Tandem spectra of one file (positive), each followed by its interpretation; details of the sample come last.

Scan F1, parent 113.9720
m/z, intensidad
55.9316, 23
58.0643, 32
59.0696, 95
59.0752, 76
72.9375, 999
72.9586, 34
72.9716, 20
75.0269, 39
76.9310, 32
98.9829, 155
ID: Likely inorganic or metal-containing ion. Confidence 0.80. RT 4 s.

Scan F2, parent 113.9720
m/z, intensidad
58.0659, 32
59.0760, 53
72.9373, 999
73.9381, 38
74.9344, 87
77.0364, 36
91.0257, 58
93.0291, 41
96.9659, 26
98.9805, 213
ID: Likely inorganic or metal-containing ion. Confidence 0.80. RT 5 s.

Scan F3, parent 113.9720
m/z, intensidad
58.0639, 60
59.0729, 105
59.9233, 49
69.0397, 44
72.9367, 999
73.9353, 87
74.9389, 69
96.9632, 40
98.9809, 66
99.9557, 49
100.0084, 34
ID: Likely inorganic or metal-containing ion. Confidence 0.80. RT 6 s.

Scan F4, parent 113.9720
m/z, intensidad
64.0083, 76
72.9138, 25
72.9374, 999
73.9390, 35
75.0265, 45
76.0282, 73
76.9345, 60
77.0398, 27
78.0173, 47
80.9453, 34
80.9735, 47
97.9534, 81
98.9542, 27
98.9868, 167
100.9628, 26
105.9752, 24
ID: Likely inorganic or metal-containing ion. Confidence 0.65. RT 7 s.

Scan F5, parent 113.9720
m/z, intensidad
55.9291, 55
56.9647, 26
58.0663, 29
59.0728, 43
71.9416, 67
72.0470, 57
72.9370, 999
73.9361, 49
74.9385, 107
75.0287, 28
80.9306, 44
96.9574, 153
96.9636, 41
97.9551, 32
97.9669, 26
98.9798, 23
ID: Likely inorganic or metal-containing ion. Confidence 0.80. RT 9 s.

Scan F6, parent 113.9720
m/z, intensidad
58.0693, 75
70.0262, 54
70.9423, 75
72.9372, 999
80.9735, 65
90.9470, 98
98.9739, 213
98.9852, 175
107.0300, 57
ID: Likely inorganic or metal-containing ion. Confidence 0.80. RT 11 s.

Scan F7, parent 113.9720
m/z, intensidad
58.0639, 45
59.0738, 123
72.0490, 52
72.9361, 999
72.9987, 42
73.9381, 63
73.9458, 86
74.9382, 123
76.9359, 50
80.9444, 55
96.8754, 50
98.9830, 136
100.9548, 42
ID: Likely inorganic or metal-containing ion. Confidence 0.80. RT 12 s.

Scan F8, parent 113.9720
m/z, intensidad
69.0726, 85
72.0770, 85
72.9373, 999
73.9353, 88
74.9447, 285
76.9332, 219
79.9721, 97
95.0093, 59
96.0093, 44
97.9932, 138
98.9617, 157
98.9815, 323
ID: Likely inorganic or metal-containing ion. Confidence 0.80. RT 14 s.

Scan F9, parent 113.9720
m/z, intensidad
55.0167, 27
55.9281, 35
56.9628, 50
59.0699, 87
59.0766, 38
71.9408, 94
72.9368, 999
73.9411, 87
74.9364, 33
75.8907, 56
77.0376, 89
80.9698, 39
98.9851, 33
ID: Likely inorganic or metal-containing ion. Confidence 0.80. RT 15 s.

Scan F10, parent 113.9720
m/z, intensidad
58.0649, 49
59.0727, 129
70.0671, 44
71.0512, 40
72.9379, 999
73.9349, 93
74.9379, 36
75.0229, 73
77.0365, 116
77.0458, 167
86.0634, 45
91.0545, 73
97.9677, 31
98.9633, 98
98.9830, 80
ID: Likely inorganic or metal-containing ion. Confidence 0.80. RT 16 s.

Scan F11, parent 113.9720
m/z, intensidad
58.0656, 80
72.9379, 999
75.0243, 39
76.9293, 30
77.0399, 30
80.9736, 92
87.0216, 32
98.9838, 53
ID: Likely inorganic or metal-containing ion. Confidence 0.80. RT 17 s.

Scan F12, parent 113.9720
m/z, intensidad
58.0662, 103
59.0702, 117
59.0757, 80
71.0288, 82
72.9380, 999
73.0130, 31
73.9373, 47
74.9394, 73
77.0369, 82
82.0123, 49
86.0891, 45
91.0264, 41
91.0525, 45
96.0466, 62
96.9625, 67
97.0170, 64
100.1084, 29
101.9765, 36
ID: Likely inorganic or metal-containing ion. This scan alone may not settle the call. Confidence 0.78. RT 21 s.

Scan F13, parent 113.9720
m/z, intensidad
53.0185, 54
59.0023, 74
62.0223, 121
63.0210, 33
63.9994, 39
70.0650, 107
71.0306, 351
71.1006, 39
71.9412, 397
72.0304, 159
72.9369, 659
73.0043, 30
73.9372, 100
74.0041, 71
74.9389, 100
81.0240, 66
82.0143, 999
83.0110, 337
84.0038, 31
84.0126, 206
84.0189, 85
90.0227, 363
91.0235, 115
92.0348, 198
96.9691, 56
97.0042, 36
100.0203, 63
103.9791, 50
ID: Likely inorganic or metal-containing ion. This scan alone may not settle the call. Confidence 0.78. RT 22 s.

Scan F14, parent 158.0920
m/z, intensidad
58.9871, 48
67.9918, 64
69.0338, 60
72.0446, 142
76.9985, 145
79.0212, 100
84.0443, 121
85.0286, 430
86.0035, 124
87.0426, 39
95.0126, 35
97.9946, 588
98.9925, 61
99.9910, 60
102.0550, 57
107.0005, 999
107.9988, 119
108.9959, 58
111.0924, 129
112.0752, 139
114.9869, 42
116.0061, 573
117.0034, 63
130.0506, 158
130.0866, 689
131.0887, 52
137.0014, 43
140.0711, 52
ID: Ion formula probably C6H12N3O2+. This spectrum alone may not be enough to confirm it. RT 33 s.

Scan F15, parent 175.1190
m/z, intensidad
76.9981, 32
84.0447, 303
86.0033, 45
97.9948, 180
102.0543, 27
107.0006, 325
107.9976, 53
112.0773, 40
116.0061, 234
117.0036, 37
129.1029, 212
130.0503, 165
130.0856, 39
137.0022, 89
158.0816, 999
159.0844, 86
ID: Ion formula probably C6H15N4O2+. This spectrum alone may not be enough to confirm it. Some main peaks are unassigned, so the spectrum may be mixed. RT 35 s.

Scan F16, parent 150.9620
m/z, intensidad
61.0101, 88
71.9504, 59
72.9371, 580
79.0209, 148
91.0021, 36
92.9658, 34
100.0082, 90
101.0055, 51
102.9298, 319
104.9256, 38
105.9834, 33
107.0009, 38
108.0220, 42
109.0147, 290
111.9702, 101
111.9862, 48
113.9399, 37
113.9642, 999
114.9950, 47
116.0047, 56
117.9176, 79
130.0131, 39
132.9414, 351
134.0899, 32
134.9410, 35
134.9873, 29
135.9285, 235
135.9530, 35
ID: Likely inorganic or metal-containing ion. This scan alone may not settle the call. Confidence 0.78. RT 39 s.

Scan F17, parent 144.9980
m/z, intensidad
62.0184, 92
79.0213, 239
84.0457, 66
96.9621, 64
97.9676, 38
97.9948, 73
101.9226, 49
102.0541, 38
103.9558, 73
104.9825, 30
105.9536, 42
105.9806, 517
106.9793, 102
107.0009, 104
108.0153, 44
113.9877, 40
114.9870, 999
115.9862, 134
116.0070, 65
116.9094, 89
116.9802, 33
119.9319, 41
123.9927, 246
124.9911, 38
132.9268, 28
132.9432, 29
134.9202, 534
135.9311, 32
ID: Likely inorganic or metal-containing ion. Confidence 0.80. RT 39 s.

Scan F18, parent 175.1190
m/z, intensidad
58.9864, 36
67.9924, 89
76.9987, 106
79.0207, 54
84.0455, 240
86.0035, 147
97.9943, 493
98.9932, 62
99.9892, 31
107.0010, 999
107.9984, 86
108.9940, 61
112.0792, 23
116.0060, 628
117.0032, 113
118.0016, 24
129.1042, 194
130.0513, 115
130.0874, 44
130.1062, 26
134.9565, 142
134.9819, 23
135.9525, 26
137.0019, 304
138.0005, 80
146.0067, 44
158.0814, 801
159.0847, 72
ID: Ion formula probably C6H15N4O2+. This spectrum alone may not be enough to confirm it. Some main peaks are unassigned, so the spectrum may be mixed. RT 40 s.

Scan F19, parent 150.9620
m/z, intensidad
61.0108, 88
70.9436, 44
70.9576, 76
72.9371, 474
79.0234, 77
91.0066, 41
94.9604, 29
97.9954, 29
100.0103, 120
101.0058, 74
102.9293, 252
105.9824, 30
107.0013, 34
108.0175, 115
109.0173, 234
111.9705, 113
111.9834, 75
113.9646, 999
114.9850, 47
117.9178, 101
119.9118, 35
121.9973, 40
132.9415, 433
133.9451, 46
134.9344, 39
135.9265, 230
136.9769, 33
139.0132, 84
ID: Likely inorganic or metal-containing ion. Confidence 0.80. RT 40 s.

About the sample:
Organism or sample type: Camellia sinensis
Sample: material: green tea
Project: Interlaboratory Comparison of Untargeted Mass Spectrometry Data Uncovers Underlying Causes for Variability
Tags: natural products, green tea, comparison
Accession: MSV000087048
